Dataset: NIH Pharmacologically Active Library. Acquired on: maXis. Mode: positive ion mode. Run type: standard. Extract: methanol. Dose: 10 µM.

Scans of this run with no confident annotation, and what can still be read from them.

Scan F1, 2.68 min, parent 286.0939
S [>30%] at m/z 134.045 / 154.051.
M [10-30%] at m/z 69.062 / 107.034 / 110.877 / 114.096 / 135.049 / 139.181 / 147.952 / 155.057 / 156.059 / 186.934 / 198.036 / 269.136.
W [<10%] at m/z 107.983 / 113.057 / 114.978 / 120.118 / 170.045 / 199.046 [C6H7N4O4+ loss of C4H6FN] / 199.932 / 251.127.
Result: [M+H]+ of C10H12FN5O4; best candidate, uncertain: Fludarabine, Nc1nc(F)nc2c1ncn2C1OC(CO)C(O)C1O.
Chance of each structure for C10H12FN5O4 [M+H]+: Fludarabine, Nc1nc(F)nc2c1ncn2C1OC(CO)C(O)C1O (0.57) | none of these (0.43)

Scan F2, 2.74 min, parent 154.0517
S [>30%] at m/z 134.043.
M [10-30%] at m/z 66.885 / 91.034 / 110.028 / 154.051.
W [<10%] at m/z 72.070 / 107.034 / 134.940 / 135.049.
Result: [M+H]+ of C5H4FN5; best candidate, uncertain: 2-Fluoroadenine, Nc1nc(F)nc2nc[nH]c12. Some main peaks are unassigned, so the spectrum may be mixed.

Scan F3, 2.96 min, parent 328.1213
S [>30%] at m/z 283.061 [C16H12ClN2O+ loss of C2H7N] / 284.063 / 285.055.
M [10-30%] at m/z 101.103 / 178.074 [C6H13ClN3O+ loss of C12H6] / 183.060 / 205.110 / 214.031 / 215.059 [C14H12Cl+ loss of C4H7N3O] / 219.091 / 220.094 / 227.022 / 228.058 [C14H11ClN+ loss of C4H8N2O] / 236.130 / 247.093 / 248.096 [C13H15ClN3+ loss of C5H4O] / 254.060 / 255.066 [C15H12ClN2+ loss of C3H7NO] / 257.073 [C16H14ClO+ loss of C2H5N3] / 266.138 / 284.089 / 286.058.
Result: [M+H]+ of C18H18ClN3O; best candidate, uncertain: desethylamodiaquine, CCNCc1cc(Nc2ccnc3cc(Cl)ccc23)ccc1O. Likely class: Quinolines and derivatives.
Chance of each structure for C18H18ClN3O [M+H]+: desethylamodiaquine, CCNCc1cc(Nc2ccnc3cc(Cl)ccc23)ccc1O (0.61) | CN(C)Cc1cc(Nc2ccnc3cc(Cl)ccc23)ccc1O (0.08) | none of these (0.31)

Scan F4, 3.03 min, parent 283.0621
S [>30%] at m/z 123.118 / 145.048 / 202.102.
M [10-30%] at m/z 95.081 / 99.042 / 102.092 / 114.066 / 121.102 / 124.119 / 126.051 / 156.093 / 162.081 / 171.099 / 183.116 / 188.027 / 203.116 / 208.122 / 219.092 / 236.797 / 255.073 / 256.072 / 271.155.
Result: Ion formula C16H12ClN2O+; adduct and structure open. May be an in-source fragment. Some main peaks are unassigned, so the spectrum may be mixed.

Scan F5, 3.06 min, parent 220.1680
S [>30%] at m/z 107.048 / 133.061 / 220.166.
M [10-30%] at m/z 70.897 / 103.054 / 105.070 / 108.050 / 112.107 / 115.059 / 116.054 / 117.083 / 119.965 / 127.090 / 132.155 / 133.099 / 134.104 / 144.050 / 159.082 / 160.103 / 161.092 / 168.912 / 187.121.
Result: [M+H]+ of C14H21NO; best candidate, uncertain: Preclamol, CCCN1CCCC(c2cccc(O)c2)C1. Some main peaks are unassigned, so the spectrum may be mixed.

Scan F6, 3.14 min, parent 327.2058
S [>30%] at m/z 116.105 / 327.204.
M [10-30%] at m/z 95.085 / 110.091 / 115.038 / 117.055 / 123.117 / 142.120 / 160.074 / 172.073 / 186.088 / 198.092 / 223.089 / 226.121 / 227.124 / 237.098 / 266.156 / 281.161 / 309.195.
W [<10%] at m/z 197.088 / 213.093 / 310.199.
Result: Likely formula C20H26N2O2 ([M+H]+, ion C20H27N2O2+).

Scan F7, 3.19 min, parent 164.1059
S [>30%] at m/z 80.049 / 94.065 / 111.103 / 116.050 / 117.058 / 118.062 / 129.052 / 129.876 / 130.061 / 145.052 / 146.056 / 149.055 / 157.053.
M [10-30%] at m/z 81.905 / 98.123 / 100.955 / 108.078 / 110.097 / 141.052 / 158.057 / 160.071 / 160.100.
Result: Tentative composition C10H14NO+. A better scan would help confirm this. Some main peaks are unassigned, so the spectrum may be mixed.

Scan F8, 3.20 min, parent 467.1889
S [>30%] at m/z 104.050 [C7H6N+] / 104.125 / 145.046 / 163.035 / 176.040 / 204.119 / 207.027 / 208.027 / 208.987 / 218.041 / 230.892 / 231.900 / 233.039 / 244.933 / 245.043 / 263.044 [C13H8N2NaO3+] / 296.849 / 360.905 / 367.907 / 397.800 / 406.148 / 410.847.
Result: Tentatively mitoxantrone, O=C1c2c(O)ccc(O)c2C(=O)c2c(NCCNCCO)ccc(NCCNCCO)c21 or a related isomer (C22H28N4O6, [M+Na]+). This ion alone may not settle the call.

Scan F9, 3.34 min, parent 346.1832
S [>30%] at m/z 121.064 [C8H9O+] / 149.095 [C10H13O+ loss of C6H15NO6].
M [10-30%] at m/z 122.065 / 150.099.
W [<10%] at m/z 54.060 / 64.019 / 91.959 / 106.041 / 106.068 / 108.092 / 115.054 / 117.047 / 118.065 / 119.047 [C8H7O+] / 121.085 [C5H13O3+] / 133.081 / 134.062 / 149.041 / 149.063 / 149.123 / 152.064 / 308.078.
Result: Tentative composition C16H28NO7+.

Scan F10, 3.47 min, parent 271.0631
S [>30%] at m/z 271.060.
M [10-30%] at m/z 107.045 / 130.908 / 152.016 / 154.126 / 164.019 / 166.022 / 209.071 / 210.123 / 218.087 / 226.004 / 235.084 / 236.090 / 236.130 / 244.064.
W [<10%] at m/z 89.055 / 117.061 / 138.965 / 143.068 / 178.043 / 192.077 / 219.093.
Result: Tentative composition C15H12ClN2O+.

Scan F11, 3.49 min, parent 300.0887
S [>30%] at m/z 227.049 / 229.045.
M [10-30%] at m/z 153.018 / 163.001 / 165.067 / 192.079 [C14H10N+ loss of C2H5ClN2O] / 228.051 / 241.053 [C14H10ClN2+ loss of C2H5NO] / 242.053 / 246.101 [C16H12N3+ loss of H3ClO] / 254.045 [C14H9ClN3+ loss of C2H6O] / 255.057 / 257.066 / 282.078 [C16H13ClN3+ loss of H2O].
W [<10%] at m/z 145.046 / 163.051 / 165.023 / 182.038 [C9H9ClNO+ loss of C7H6N2] / 191.078 / 206.078 / 284.070 / 284.089.
Result: [M+H]+ of C16H14ClN3O; best candidate, uncertain: Chlordiazepoxide, CNC1=Nc2ccc(Cl)cc2C(c2ccccc2)=[N+]([O-])C1.
Chance of each structure for C16H14ClN3O [M+H]+: Chlordiazepoxide, CNC1=Nc2ccc(Cl)cc2C(c2ccccc2)=[N+]([O-])C1 (0.52) | none of these (0.48)

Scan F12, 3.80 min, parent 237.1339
S [>30%] at m/z 124.048 / 181.071 [C7H9N4O2+ loss of C4H8].
M [10-30%] at m/z 70.917 / 92.060 / 124.068 / 125.050 / 201.864.
W [<10%] at m/z 96.058 / 97.034 / 109.032 / 124.836 / 136.052 / 156.973 / 166.925 / 180.056 / 182.081 / 198.050 / 199.040 / 206.903 / 212.063 / 225.086 / 234.938.
Result: Tentatively Isbufylline, CC(C)Cn1cnc2c1c(=O)n(C)c(=O)n2C or a related isomer (C11H16N4O2, [M+H]+).
Chance of each structure for C11H16N4O2 [M+H]+: Isbufylline, CC(C)Cn1cnc2c1c(=O)n(C)c(=O)n2C (0.41) | 7-Butyltheophylline, CCCCn1cnc2c1c(=O)n(C)c(=O)n2C (0.13) | none of these (0.46)

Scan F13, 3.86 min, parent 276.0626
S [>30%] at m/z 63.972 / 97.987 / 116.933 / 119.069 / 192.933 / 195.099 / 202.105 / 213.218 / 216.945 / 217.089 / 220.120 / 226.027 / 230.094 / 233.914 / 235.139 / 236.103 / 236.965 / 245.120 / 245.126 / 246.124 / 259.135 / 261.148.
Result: Tentative composition C15H11NNaO3+. This ion alone may not settle the call. Some main peaks are unassigned, so the spectrum may be mixed.

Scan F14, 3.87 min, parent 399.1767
S [>30%] at m/z 105.032 [C7H5O+ benzoyl] / 122.059 / 201.103 [C12H13N2O+ loss of C7H10N4O3] / 216.112 [C12H14N3O+ loss of C7H9N3O3].
M [10-30%] at m/z 95.057 / 104.050 [C7H6N+] / 106.038 / 114.103 [C5H12N3+] / 154.069 / 173.102 [C6H13N4O2+] / 217.114 / 322.113 / 382.150 [C19H20N5O4+ loss of NH3].
W [<10%] at m/z 109.892 / 123.966 / 139.040 [C7H7O3+] / 141.064 / 225.061 [C8H9N4O4+ loss of C11H14N2] / 226.063 / 341.227 / 365.141 / 395.323.
Result: [M+H]+ of C19H22N6O4, probably BAPNA, N=C(N)NCCCC(NC(=O)c1ccccc1)C(=O)Nc1ccc([N+](=O)[O-])cc1.
Chance of each structure for C19H22N6O4 [M+H]+: BAPNA, N=C(N)NCCCC(NC(=O)c1ccccc1)C(=O)Nc1ccc([N+](=O)[O-])cc1 (0.83) | NC(N)=NCCCC(NC(=O)c1ccccc1)NC(=O)c1ccc([N+](=O)[O-])cc1 (0.04) | none of these (0.13)

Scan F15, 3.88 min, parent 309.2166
S [>30%] at m/z 100.111 [C6H14N+] / 136.039 [C7H6NO2+ loss of C10H23NO] / 192.100 [C11H14NO2+ loss of C6H15NO] / 236.123.
M [10-30%] at m/z 74.889 / 79.910 / 86.045 / 108.048 / 111.066 / 112.877 / 121.097 [C4H13N2O2+ loss of C13H16O] / 133.040 [C7H5N2O+ loss of C10H24O2] / 137.043 / 150.088 / 174.909 / 179.061 / 180.068 / 193.104 / 194.101 / 236.004 / 238.137.
W [<10%] at m/z 153.980.
Result: [M+H]+ of C17H28N2O3; best candidate, uncertain: Oxybuprocaine, CCCCOc1cc(C(=O)OCCN(CC)CC)ccc1N. Likely class: Benzene and substituted derivatives.
Chance of each structure for C17H28N2O3 [M+H]+: Oxybuprocaine, CCCCOc1cc(C(=O)OCCN(CC)CC)ccc1N (0.58) | 2-(diethylamino)ethyl 3-amino-4-butoxybenzoate, CCCCOc1ccc(C(=O)OCCN(CC)CC)cc1N (0.08) | Metabutoxycaine, CCCCOc1c(N)cccc1C(=O)OCCN(CC)CC (0.07) | none of these (0.27)

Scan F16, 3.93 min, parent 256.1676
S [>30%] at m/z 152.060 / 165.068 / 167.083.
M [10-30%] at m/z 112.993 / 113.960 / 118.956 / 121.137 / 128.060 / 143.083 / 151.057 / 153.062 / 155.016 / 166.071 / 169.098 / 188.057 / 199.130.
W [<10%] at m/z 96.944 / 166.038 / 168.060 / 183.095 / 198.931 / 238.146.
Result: Tentative composition C17H22NO+. Some main peaks are unassigned, so the spectrum may be mixed.

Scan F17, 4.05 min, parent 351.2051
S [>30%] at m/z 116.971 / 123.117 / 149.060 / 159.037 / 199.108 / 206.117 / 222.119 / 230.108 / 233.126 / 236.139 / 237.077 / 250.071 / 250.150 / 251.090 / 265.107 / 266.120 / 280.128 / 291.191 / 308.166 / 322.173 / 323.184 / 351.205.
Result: Tentative composition C22H27N2O2+.

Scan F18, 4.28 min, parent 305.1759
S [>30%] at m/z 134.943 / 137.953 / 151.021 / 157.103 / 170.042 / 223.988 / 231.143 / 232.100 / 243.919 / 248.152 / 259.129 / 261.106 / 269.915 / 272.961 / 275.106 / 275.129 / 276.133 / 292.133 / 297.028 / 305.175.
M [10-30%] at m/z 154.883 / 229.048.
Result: Tentative composition C19H21N4+. Some main peaks are unassigned, so the spectrum may be mixed.

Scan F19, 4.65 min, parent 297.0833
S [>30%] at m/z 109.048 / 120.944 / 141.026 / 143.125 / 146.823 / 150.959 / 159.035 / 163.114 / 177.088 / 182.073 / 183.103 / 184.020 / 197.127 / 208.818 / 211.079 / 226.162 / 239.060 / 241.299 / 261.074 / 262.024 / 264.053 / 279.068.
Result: [M+H]+ of C14H11F3N2O2; best candidate, uncertain: Flunixin, Cc1c(Nc2ncccc2C(=O)O)cccc1C(F)(F)F. Some main peaks are unassigned, so the spectrum may be mixed.

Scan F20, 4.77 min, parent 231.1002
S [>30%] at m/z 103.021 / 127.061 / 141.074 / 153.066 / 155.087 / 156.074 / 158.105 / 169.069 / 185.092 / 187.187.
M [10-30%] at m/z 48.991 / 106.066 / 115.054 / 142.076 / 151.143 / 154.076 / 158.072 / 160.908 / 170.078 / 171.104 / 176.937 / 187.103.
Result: Ion formula C14H15O3+; adduct and structure open. Some main peaks are unassigned, so the spectrum may be mixed.

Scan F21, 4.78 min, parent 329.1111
S [>30%] at m/z 62.059 [C2H8NO+] / 125.016 / 224.068 / 252.067 [C15H10NO3+ loss of C2H7NO2] / 253.097 [C15H13N2O2+ loss of C2H4O3] / 268.096 [C16H14NO3+ loss of CH3NO2] / 284.091 [C16H14NO4+ loss of CH3NO].
M [10-30%] at m/z 135.005 [C2H3N2O5+ loss of C15H14] / 153.072 / 179.893 / 183.044 [C12H7O2+ loss of C5H10N2O3] / 193.085 [C11H13O3+ loss of C6H4N2O2] / 194.076 / 197.083 / 209.048 / 225.047 / 226.080 / 236.067 / 240.162 / 250.903 / 254.088 / 285.098.
Result: [M+H-H2O]+ of C17H18N2O6; best candidate, uncertain: Nifedipine, COC(=O)C1=C(C)NC(C)=C(C(=O)OC)C1c1ccccc1[N+](=O)[O-].
Chance of each structure: Nifedipine, COC(=O)C1=C(C)NC(C)=C(C(=O)OC)C1c1ccccc1[N+](=O)[O-] as [M+H-H2O]+ (0.57) | COC(=O)c1c(C)nc(C)c(C(=O)OC)c1-c1ccccc1N=O as [M+H]+ (0.24) | none of these (0.19)

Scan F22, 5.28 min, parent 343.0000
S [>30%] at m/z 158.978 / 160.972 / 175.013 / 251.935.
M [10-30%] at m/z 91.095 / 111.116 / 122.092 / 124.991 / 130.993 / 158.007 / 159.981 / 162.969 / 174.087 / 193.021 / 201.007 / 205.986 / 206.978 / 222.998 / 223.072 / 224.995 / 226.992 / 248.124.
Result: Tentative composition C15H10Cl2N2NaO2+. This ion alone may not settle the call. Some main peaks are unassigned, so the spectrum may be mixed.
